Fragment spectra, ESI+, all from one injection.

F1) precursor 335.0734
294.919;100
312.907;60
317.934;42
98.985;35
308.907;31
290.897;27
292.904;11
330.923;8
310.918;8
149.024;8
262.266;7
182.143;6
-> Likely inorganic or metal-containing ion. Confidence 0.80. RT 1.0 min.

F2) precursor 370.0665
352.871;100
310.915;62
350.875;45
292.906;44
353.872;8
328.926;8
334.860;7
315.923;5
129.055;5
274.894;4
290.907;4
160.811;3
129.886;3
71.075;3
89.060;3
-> Likely inorganic or metal-containing ion. Confidence 0.80. RT 0.9 min.

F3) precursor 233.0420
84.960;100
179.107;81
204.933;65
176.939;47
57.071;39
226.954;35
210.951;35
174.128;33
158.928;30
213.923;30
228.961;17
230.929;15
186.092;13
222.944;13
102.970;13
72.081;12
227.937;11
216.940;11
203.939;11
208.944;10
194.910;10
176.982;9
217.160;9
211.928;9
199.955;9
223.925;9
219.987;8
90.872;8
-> Likely inorganic or metal-containing ion. Confidence 0.80. RT 1.3 min.

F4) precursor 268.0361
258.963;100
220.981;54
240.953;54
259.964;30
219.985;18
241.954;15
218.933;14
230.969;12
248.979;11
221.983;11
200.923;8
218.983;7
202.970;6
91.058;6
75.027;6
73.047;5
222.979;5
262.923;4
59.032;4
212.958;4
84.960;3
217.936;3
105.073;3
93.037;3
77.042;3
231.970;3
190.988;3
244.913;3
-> Likely inorganic or metal-containing ion. Confidence 0.80. RT 1.8 min.

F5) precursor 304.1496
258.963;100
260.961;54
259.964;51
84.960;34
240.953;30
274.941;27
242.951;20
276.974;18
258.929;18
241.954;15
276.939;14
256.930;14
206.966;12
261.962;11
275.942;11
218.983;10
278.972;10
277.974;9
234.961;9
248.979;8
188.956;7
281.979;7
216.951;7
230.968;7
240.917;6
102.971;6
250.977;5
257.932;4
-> Composition C12H22N3O6+; not identified further. A better scan would help confirm this. Some main peaks are unassigned, so the spectrum may be mixed. RT 1.8 min.

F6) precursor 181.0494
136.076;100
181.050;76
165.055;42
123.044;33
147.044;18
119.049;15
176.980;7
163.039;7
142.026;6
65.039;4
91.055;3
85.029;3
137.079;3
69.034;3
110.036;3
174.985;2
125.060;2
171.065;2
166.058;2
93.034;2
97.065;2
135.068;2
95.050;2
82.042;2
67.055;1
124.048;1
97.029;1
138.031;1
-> Composition C9H9O4+; not identified further. RT 5.4 min.

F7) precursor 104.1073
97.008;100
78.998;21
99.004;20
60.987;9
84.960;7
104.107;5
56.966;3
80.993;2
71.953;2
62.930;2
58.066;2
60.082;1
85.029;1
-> Ion formula probably C5H14NO+. The call may need more than this one scan. Some main peaks are unassigned, so the spectrum may be mixed. RT 0.8 min.

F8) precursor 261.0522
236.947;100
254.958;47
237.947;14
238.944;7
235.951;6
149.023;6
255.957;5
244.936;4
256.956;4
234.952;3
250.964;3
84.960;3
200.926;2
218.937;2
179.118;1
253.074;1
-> Likely inorganic or metal-containing ion. Confidence 0.80. RT 0.6 min.

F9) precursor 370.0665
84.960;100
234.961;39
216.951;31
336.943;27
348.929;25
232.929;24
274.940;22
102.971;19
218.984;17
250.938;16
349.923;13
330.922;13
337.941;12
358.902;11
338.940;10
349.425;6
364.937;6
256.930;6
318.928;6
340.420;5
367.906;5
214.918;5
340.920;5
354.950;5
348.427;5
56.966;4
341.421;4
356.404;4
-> Likely inorganic or metal-containing ion. Confidence 0.65. RT 1.7 min.

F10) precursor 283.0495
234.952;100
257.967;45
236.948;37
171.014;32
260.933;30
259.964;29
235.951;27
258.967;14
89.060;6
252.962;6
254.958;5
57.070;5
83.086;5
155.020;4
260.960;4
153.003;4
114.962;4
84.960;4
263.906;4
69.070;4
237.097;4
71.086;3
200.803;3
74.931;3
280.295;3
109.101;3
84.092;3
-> Likely inorganic or metal-containing ion. Confidence 0.80. RT 0.8 min.

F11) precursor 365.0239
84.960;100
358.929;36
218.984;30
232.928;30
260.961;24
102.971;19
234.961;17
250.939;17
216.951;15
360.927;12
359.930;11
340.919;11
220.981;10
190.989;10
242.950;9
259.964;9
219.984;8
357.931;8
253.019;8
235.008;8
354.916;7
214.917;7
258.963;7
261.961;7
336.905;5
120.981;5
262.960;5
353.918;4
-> Likely inorganic or metal-containing ion. Confidence 0.80. RT 1.8 min.

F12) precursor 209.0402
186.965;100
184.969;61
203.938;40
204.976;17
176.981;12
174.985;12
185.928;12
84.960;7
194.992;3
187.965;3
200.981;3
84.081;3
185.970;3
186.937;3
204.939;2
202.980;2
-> Likely inorganic or metal-containing ion. Confidence 0.80. RT 0.8 min.

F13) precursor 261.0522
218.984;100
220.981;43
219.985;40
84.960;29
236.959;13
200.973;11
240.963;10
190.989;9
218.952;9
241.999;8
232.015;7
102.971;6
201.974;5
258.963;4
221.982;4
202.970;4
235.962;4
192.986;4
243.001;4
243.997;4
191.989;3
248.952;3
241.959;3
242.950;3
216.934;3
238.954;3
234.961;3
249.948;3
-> Likely inorganic or metal-containing ion. Confidence 0.80. RT 1.8 min.

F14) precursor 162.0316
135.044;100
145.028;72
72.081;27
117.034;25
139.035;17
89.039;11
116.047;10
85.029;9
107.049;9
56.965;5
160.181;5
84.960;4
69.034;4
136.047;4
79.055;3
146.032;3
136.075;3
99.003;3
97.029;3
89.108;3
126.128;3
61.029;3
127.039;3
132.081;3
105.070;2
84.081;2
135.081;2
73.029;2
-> Likely calcium adduct ion: CaC3H10N2O3+. Confidence 0.61. RT 4.5 min.

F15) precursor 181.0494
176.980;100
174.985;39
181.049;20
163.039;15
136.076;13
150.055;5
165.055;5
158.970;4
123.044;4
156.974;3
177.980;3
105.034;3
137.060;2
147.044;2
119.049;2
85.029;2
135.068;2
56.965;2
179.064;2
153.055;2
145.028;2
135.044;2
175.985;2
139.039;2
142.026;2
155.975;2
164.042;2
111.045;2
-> Composition C9H9O4+; not identified further. Some main peaks are unassigned, so the spectrum may be mixed. RT 4.5 min.

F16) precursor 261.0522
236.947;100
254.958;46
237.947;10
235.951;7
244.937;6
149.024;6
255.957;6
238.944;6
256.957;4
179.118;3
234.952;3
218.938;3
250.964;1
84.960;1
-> Likely inorganic or metal-containing ion. Confidence 0.80. RT 1.1 min.

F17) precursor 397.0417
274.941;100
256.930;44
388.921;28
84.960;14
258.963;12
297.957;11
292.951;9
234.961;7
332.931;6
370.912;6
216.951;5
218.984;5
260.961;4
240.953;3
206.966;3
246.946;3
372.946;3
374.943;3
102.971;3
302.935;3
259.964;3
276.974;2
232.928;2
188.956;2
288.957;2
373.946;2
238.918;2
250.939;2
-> Likely inorganic or metal-containing ion. Confidence 0.80. RT 1.8 min.

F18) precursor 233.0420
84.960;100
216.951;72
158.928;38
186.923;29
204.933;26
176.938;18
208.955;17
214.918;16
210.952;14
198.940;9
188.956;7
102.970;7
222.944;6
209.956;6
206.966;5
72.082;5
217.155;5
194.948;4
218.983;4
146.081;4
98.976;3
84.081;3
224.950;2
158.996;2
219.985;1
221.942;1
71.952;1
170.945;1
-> Likely inorganic or metal-containing ion. Confidence 0.80. RT 1.9 min.

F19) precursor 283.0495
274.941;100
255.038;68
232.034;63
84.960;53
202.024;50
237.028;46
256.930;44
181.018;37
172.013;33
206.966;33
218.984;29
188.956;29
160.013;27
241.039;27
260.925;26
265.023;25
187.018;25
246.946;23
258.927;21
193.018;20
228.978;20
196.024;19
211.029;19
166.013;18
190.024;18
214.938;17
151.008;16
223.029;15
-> Likely inorganic or metal-containing ion. A better scan would help confirm this. Confidence 0.78. RT 1.9 min.

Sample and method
Sample origin: Glycine max
Acquired on: Q Exactive
Method: positive ion mode, Q Exactive, MS2
Study: Glycine max (soybean)-MS2
